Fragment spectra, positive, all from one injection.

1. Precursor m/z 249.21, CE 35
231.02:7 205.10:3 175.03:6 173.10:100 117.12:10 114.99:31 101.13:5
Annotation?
Best ion formula, uncertain: C13H29O4+. The call may need more than this one scan. It comes off at 430 s.

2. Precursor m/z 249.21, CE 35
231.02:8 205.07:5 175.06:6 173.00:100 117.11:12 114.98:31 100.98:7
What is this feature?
Best ion formula, uncertain: C13H29O4+. The call may need more than this one scan. It comes off at 402 s.

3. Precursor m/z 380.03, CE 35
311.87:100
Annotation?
Reads as inorganic or metal-containing ion. This scan alone may not settle the call. It comes off at 429 s.

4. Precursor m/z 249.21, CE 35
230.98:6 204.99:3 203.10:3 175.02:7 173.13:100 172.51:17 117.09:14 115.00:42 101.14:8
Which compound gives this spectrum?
Best ion formula, uncertain: C13H29O4+. The call may need more than this one scan. It comes off at 428 s.

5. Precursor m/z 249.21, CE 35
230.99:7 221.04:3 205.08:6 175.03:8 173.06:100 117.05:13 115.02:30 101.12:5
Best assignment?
Best ion formula, uncertain: C13H29O4+. The call may need more than this one scan. It comes off at 407 s.

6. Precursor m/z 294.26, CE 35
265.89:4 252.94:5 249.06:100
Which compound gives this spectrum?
Best ion formula, uncertain: C15H36NO4+. The call may need more than this one scan. It comes off at 427 s.

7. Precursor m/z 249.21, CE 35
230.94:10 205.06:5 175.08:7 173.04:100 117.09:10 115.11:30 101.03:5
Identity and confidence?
Best ion formula, uncertain: C13H29O4+. The call may need more than this one scan. It comes off at 404 s.

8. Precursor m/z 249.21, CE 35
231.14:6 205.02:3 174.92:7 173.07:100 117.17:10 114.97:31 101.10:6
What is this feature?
Best ion formula, uncertain: C13H29O4+. The call may need more than this one scan. It comes off at 418 s.

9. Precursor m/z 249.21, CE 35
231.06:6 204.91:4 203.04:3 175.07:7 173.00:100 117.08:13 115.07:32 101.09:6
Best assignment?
Best ion formula, uncertain: C13H29O4+. The call may need more than this one scan. It comes off at 391 s.

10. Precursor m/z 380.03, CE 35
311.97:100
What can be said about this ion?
Reads as inorganic or metal-containing ion. This scan alone may not settle the call. It comes off at 425 s.

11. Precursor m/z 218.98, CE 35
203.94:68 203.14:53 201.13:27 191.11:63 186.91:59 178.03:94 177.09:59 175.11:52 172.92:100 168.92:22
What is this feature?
Best ion formula, uncertain: C7H4N2NaO3S+. The call may need more than this one scan. It comes off at 422 s.

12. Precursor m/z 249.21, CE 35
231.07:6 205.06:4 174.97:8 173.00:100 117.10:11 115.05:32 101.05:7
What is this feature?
Best ion formula, uncertain: C13H29O4+. The call may need more than this one scan. It comes off at 420 s.

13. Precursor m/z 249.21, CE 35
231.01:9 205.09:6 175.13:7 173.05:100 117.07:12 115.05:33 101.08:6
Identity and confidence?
Best ion formula, uncertain: C13H29O4+. The call may need more than this one scan. It comes off at 393 s.

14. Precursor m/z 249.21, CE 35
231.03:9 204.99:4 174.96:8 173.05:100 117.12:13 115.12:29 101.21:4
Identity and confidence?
Best ion formula, uncertain: C13H29O4+. The call may need more than this one scan. It comes off at 394 s.

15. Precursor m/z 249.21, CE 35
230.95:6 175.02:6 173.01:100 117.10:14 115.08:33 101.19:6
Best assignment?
Best ion formula, uncertain: C13H29O4+. The call may need more than this one scan. It comes off at 427 s.

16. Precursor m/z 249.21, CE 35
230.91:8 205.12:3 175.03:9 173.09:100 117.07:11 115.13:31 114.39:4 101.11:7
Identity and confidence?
Best ion formula, uncertain: C13H29O4+. The call may need more than this one scan. It comes off at 405 s.

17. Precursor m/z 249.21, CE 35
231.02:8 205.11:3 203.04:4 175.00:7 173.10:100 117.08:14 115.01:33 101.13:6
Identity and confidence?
Best ion formula, uncertain: C13H29O4+. The call may need more than this one scan. It comes off at 389 s.

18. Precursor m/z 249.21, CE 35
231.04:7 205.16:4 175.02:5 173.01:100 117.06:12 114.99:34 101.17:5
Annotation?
Best ion formula, uncertain: C13H29O4+. The call may need more than this one scan. It comes off at 409 s.

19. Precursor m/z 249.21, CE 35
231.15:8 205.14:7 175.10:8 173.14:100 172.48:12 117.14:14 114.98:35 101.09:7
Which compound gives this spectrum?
Best ion formula, uncertain: C13H29O4+. The call may need more than this one scan. It comes off at 396 s.

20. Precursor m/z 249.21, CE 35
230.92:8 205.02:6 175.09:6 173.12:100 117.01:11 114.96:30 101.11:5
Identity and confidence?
Best ion formula, uncertain: C13H29O4+. The call may need more than this one scan. It comes off at 398 s.

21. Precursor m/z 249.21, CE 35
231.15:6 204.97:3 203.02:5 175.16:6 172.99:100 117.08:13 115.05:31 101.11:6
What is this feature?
Best ion formula, uncertain: C13H29O4+. The call may need more than this one scan. It comes off at 385 s.

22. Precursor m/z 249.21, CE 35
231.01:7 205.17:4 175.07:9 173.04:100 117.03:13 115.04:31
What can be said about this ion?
Best ion formula, uncertain: C13H29O4+. The call may need more than this one scan. It comes off at 432 s.

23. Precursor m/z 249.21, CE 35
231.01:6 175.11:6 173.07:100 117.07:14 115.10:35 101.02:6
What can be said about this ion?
Best ion formula, uncertain: C13H29O4+. The call may need more than this one scan. It comes off at 425 s.

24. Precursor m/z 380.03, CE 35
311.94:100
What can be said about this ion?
Reads as inorganic or metal-containing ion. This scan alone may not settle the call. It comes off at 430 s.

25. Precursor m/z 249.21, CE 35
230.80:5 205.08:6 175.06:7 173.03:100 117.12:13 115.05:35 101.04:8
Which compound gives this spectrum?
Best ion formula, uncertain: C13H29O4+. The call may need more than this one scan. It comes off at 412 s.

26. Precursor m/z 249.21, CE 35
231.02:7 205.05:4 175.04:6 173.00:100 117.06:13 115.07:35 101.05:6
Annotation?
Best ion formula, uncertain: C13H29O4+. The call may need more than this one scan. It comes off at 423 s.

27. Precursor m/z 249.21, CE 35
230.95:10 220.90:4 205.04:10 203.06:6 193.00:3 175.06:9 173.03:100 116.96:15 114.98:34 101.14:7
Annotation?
Best ion formula, uncertain: C13H29O4+. The call may need more than this one scan. It comes off at 387 s.

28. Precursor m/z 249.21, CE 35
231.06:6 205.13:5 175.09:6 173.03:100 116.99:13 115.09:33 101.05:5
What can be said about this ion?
Best ion formula, uncertain: C13H29O4+. The call may need more than this one scan. It comes off at 421 s.

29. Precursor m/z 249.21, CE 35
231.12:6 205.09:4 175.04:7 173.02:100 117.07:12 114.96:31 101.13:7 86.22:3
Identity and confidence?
Best ion formula, uncertain: C13H29O4+. The call may need more than this one scan. It comes off at 400 s.

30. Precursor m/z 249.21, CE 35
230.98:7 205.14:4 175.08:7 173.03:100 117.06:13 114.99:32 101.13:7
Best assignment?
Best ion formula, uncertain: C13H29O4+. The call may need more than this one scan. It comes off at 411 s.

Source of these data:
Acquired on: LTQ-FT (Thermo Fisher Scientific)
This injection: blank or medium control
Title: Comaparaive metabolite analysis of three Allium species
